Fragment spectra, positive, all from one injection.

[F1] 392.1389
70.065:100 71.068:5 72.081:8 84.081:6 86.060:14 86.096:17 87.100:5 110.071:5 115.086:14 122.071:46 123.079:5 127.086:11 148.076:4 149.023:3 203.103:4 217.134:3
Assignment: Low-mass fragments fit 122.071 C6H8N3+, 86.096 C5H12N+, 70.065 C4H8N+. Tentative formulas, best first: C17H22N5O4S+ (score 0.53, explains 87%). The first would be C17H21N5O4S as [M+H]+. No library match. It comes off at 1.9 min.

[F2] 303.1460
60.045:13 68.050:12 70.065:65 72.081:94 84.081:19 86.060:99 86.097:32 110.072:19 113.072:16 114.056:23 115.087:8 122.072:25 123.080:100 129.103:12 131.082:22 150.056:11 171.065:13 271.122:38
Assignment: Low-mass fragments fit 123.080 C8H11O+, 86.060 C4H8NO+, 72.081 C4H10N+. Tentative formulas, best first: C15H19N4O3+ (score 0.08, explains 60%). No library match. It comes off at 1.9 min.

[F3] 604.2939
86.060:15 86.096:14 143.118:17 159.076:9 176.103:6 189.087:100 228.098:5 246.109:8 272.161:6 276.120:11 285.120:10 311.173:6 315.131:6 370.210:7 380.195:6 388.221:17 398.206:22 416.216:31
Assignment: Low-mass fragments fit 143.118 C7H15N2O+, 86.096 C5H12N+, 86.060 C4H8NO+. No formula scored well. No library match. It comes off at 1.9 min.

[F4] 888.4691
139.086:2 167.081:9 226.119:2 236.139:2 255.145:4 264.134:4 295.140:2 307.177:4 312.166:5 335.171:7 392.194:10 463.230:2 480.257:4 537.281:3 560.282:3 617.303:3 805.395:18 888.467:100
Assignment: Low-mass fragments fit 167.081 C8H11N2O2+, 139.086 C7H11N2O+. No formula scored well. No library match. It comes off at 2.0 min.

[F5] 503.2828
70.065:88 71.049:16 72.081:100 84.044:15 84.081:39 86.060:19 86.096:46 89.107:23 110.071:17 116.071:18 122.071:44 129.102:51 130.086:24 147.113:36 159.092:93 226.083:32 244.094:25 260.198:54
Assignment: Tentative composition C21H39N6O8+. Another ion of the same compound would help confirm this. Estimated probability 0.81. It comes off at 2.0 min.

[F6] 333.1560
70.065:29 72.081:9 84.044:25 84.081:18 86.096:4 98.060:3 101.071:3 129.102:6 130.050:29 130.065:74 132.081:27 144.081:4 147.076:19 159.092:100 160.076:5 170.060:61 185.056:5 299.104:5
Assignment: [M+H]+ of C16H20N4O4; a weak lead is tryptophylglutamine, NC(=O)CCC(NC(=O)C(N)Cc1c[nH]c2ccccc12)C(=O)O or something close to it. Class: Carboxylic acids and derivatives. Estimated probability 0.53. It comes off at 2.1 min.
Chance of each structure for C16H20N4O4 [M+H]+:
- tryptophylglutamine, NC(=O)CCC(NC(=O)C(N)Cc1c[nH]c2ccccc12)C(=O)O: 0.53
- Tryptophyl-Gamma-glutamate, NC(CCC(=O)NC(=O)C(N)Cc1c[nH]c2ccccc12)C(=O)O: 0.03
- not listed: 0.44

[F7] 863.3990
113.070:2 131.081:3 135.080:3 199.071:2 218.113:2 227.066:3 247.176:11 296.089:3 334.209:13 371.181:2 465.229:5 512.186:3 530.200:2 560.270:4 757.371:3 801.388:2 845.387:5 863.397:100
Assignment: Mass differences fit H2O to 845.387. Low-mass fragments fit 135.080 C9H11O+, 131.081 C5H11N2O2+, 113.070 C5H9N2O+. No formula scored well. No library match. It comes off at 2.1 min.

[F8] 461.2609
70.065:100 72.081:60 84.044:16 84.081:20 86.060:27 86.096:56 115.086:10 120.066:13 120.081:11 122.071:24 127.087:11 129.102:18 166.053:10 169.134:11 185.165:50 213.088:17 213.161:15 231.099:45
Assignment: Tentative composition C20H37N4O8+. Estimated probability 0.53. It comes off at 2.1 min.

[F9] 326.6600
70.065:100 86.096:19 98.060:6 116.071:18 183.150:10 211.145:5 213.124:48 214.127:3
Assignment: Low-mass fragments fit 116.071 C5H10NO2+, 86.096 C5H12N+, 70.065 C4H8N+. No formula scored well. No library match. It comes off at 2.1 min.

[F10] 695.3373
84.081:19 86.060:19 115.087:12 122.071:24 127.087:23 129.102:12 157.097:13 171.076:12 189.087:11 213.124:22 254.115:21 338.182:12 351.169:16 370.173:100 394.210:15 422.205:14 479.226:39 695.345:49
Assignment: Low-mass fragments fit 127.087 C6H11N2O+, 122.071 C6H8N3+, 86.060 C4H8NO+. No formula scored well. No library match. It comes off at 2.1 min.

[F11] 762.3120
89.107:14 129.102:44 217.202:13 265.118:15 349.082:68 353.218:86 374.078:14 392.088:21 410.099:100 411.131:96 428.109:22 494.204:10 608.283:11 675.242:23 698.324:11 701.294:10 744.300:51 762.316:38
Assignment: Mass differences fit H2O to 744.300. Low-mass fragments fit 129.102 C6H13N2O+, 89.107 C4H13N2+. No formula scored well. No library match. It comes off at 2.1 min.

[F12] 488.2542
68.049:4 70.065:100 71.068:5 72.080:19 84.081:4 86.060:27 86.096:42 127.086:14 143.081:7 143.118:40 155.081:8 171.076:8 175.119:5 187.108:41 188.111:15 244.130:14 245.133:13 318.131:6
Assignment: Low-mass fragments fit 143.118 C7H15N2O+, 86.096 C5H12N+, 70.065 C4H8N+. Tentative formulas, best first: C21H38N5O6S+ (score 0.16, explains 86%); C29H34N3O4+ (score 0.10, explains 83%). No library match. It comes off at 2.2 min.

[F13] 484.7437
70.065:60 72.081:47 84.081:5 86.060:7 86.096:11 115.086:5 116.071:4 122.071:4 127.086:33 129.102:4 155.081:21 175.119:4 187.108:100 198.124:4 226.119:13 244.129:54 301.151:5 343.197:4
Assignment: Low-mass fragments fit 127.086 C6H11N2O+, 72.081 C4H10N+, 70.065 C4H8N+. No formula scored well. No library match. It comes off at 2.2 min.

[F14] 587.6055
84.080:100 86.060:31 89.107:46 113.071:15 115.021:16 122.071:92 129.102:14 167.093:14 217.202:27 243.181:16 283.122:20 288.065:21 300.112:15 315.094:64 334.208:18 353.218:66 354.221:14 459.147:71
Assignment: Low-mass fragments fit 122.071 C6H8N3+, 89.107 C4H13N2+, 84.080 C5H10N+. No formula scored well. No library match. It comes off at 2.3 min.

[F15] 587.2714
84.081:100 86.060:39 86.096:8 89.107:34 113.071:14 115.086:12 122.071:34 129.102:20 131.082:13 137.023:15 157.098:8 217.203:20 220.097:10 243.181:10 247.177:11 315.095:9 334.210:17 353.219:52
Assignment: Low-mass fragments fit 89.107 C4H13N2+, 86.060 C4H8NO+, 84.081 C5H10N+. Tentative formulas, best first: C29H39N4O9+ (score 0.11, explains 93%). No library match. It comes off at 2.3 min.

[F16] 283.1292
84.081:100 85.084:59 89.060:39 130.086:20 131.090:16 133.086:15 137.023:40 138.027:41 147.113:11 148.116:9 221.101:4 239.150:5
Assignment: Tentative composition C13H19N2O5+. Estimated probability 0.68. It comes off at 2.3 min.

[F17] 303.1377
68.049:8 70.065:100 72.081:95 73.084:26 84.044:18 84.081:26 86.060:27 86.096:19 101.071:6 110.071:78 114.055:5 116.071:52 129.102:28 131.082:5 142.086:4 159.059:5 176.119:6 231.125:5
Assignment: Low-mass fragments fit 110.071 C5H8N3+, 72.081 C4H10N+, 70.065 C4H8N+. No formula scored well. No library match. It comes off at 2.3 min.

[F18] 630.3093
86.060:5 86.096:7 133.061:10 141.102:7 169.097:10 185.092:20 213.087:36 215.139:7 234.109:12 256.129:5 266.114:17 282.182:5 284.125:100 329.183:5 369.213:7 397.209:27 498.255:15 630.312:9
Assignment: Ion C26H44N7O11+, likely [M+H]+ of C26H43N7O11; structure open. Class: Carboxylic acids and derivatives. This scan alone may not settle the call. Estimated probability 0.89. It comes off at 2.3 min.

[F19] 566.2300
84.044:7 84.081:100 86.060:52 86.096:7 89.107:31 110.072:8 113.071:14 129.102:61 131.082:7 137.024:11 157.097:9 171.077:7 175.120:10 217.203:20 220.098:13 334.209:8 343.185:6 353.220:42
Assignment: Low-mass fragments fit 129.102 C6H13N2O+, 86.060 C4H8NO+, 84.081 C5H10N+. No formula scored well. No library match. It comes off at 2.4 min.

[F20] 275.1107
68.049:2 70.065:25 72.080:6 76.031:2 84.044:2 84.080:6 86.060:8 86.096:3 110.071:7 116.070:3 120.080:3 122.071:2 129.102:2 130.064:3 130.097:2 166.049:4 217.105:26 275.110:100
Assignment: Low-mass fragments fit 110.071 C5H8N3+, 86.060 C4H8NO+, 70.065 C4H8N+. No formula scored well. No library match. It comes off at 2.4 min.

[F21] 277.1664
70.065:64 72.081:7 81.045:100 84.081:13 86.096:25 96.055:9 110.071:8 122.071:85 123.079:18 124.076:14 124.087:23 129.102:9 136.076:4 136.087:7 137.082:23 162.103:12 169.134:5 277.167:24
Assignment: Low-mass fragments fit 122.071 C6H8N3+, 81.045 C4H5N2+, 70.065 C4H8N+. Tentative formulas, best first: C14H21N4O2+ (score 0.70, explains 100%). The first would be C14H20N4O2 as [M+H]+. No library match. It comes off at 2.4 min.

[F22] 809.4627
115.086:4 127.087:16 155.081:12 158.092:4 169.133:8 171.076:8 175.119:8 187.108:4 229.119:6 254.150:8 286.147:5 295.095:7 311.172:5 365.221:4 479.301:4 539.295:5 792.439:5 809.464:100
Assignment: Low-mass fragments fit 169.133 C9H17N2O+, 155.081 C7H11N2O2+, 127.087 C6H11N2O+. No formula scored well. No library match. It comes off at 2.5 min.

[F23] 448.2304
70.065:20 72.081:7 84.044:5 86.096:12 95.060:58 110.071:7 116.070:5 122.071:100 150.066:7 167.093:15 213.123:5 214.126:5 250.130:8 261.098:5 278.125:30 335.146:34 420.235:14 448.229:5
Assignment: Mass differences fit CO to 420.235. Low-mass fragments fit 122.071 C6H8N3+, 95.060 C5H7N2+, 70.065 C4H8N+. Tentative formulas, best first: C20H30N7O5+ (score 0.09, explains 94%). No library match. It comes off at 2.5 min.

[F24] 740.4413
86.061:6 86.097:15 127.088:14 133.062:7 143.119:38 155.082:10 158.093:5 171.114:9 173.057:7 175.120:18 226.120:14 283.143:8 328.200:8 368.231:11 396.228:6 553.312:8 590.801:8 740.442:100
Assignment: No formula scored well. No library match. It comes off at 2.7 min.

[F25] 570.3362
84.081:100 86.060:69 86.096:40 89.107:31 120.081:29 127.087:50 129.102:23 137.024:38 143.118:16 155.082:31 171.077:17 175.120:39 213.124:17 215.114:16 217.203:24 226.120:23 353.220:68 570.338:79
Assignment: Low-mass fragments fit 127.087 C6H11N2O+, 86.060 C4H8NO+, 84.081 C5H10N+. No formula scored well. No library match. It comes off at 2.7 min.

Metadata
Sample origin: Burkholderia
Instrument: Orbitrap ID-X
Sample: method: Orbitrap ID-X LC-MS/MS; extract: XAD resin; medium: M9
Study: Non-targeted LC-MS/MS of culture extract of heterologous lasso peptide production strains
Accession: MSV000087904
